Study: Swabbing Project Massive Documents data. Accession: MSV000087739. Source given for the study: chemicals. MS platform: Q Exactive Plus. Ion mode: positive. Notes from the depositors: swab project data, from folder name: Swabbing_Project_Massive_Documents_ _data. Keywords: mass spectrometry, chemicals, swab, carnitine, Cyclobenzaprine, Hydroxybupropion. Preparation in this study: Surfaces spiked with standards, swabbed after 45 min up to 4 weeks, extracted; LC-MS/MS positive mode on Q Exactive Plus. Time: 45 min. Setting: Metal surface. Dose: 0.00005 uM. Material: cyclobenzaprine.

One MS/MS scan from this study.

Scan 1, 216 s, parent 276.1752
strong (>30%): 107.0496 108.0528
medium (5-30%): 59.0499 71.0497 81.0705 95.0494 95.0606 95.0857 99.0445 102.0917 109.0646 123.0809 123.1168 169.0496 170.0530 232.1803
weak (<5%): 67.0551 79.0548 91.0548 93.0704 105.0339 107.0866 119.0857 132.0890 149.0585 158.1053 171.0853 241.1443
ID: Best ion formula, uncertain: C20H22N+. This spectrum alone may not be enough to confirm it. Some main peaks are unassigned, so the spectrum may be mixed.
